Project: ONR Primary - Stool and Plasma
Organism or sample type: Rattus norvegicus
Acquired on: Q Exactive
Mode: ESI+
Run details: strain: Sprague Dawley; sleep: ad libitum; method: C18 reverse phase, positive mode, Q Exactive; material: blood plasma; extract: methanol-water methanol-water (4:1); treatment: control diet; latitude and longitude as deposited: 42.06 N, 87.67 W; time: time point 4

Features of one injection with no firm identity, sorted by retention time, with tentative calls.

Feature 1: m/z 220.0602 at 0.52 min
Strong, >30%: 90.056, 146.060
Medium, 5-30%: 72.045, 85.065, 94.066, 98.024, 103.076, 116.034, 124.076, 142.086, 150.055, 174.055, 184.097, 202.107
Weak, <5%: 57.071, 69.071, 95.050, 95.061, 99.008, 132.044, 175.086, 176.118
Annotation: Tentative composition C11H10NO4+.

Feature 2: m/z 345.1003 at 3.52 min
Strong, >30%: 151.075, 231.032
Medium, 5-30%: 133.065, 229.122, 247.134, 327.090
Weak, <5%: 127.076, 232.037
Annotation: [M+H]+ of C15H20O7S; best candidate, uncertain: gamma-CEHC sulfate, Cc1c(OS(=O)(=O)O)cc2c(c1C)OC(C)(CCC(=O)O)CC2.
Peak formulas, by exact mass: m/z 327.090 C15H19O6S+ (loss of H2O) | m/z 247.134 C15H19O3+ (loss of H2O4S) | m/z 231.032 C9H11O5S+ | m/z 151.075 C9H11O2+ | m/z 133.065 C9H9O+ | m/z 127.076 C7H11O2+
Ranked candidates for C15H20O7S [M+H]+: gamma-CEHC sulfate, Cc1c(OS(=O)(=O)O)cc2c(c1C)OC(C)(CCC(=O)O)CC2: 65% | something else: 35%

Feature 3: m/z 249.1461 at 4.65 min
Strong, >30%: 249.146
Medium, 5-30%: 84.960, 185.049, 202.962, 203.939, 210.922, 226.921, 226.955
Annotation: Likely inorganic or metal-containing ion.

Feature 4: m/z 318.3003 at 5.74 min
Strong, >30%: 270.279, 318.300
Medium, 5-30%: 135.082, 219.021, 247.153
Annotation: Ion C18H40NO3+, likely [M+H]+ of C18H39NO3; structure open.
Peak formulas, by exact mass: m/z 318.300 C18H40NO3+ (precursor) | m/z 270.279 C17H36NO+ (loss of CH4O2)

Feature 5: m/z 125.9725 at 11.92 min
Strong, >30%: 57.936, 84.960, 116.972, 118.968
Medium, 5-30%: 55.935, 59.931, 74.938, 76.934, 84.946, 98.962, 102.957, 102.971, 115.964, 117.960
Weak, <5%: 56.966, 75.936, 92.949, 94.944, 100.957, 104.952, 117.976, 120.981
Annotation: Likely inorganic or metal-containing ion.

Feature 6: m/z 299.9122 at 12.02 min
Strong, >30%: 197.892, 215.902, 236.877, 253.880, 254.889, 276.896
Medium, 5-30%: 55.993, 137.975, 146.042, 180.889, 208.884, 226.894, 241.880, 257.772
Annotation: Likely inorganic or metal-containing ion.
